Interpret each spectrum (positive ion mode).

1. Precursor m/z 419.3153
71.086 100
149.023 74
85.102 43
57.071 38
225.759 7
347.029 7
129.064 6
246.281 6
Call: Ion C26H43O4+, likely [M+H]+ of C26H42O4; structure open. Class: Benzene and substituted derivatives. Confidence 0.97. Elutes at 0.2 min.
Peak formulas, by exact mass: m/z 149.023 C8H5O3+ | m/z 85.102 C6H13+ | m/z 71.086 C5H11+ | m/z 57.071 C4H9+
Ranked candidates for C26H42O4 [M+H]+: Diisononyl phthalate, CC(C)CCCCCCOC(=O)c1ccccc1C(=O)OCCCCCCC(C)C 0.30 | Bis(3,5,5-trimethylhexyl) phthalate, CC(CCOC(=O)c1ccccc1C(=O)OCCC(C)CC(C)(C)C)CC(C)(C)C 0.05 | bis(2,4-dimethylheptyl) benzene-1,2-dicarboxylate, CCCC(C)CC(C)COC(=O)c1ccccc1C(=O)OCC(C)CC(C)CCC 0.03 | none of these 0.62

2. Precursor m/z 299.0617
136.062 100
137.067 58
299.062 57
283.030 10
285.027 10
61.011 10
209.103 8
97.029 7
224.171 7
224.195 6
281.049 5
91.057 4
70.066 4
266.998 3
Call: Fragments with one fitting formula: 136.062 C5H6N5+, 97.029 C5H5O2+. Often a marker: 136.062 (protonated adenine); isomers are possible. Elutes at 0.4 min.

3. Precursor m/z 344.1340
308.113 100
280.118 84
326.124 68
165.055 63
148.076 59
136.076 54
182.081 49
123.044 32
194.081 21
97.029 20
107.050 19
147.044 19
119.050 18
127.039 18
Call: [M+H]+ of C15H21NO8; probably N-Fructosyl tyrosine, O=C(O)C(Cc1ccc(O)cc1)NCC1(O)OC(CO)C(O)C1O or a near isomer. Confidence 0.82. Elutes at 0.4 min.
Peak formulas, by exact mass: m/z 326.124 C15H20NO7+ loss of H2O | m/z 308.113 C15H18NO6+ loss of 2 H2O | m/z 280.118 C14H18NO5+ loss of CH2O2 + H2O | m/z 194.081 C10H12NO3+ loss of C5H10O5 | m/z 182.081 C9H12NO3+ loss of C6H10O5 | m/z 165.055 C9H9O3+ loss of C6H13NO5 | m/z 148.076 C9H10NO+ loss of C6H12O7 | m/z 147.044 C9H7O2+ loss of C6H15NO6 | m/z 136.076 C8H10NO+ | m/z 127.039 C6H7O3+ | m/z 123.044 C7H7O2+ | m/z 119.050 C8H7O+ | m/z 107.050 C7H7O+ | m/z 97.029 C5H5O2+
Ranked candidates for C15H21NO8 [M+H]+: N-(1-deoxy-fructopyranos-1-yl)-tyrosine betaine, O=C(O)C(Cc1ccc(O)cc1)NCC1(O)OCC(O)C(O)C1O 0.18 | N-Fructosyl tyrosine, O=C(O)C(Cc1ccc(O)cc1)NCC1(O)OC(CO)C(O)C1O 0.17 | O=C(O)C(Cc1ccc(O)cc1)NCC(=O)C(O)C(O)C(O)CO 0.03 | none of these 0.62

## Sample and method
The study covers: Botrytis cinerea, Bacillus subtilis
Acquired on: Q Exactive HF
Method: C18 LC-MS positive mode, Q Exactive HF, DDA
Title: Botrytis-Bacillus - Interaction
Accession: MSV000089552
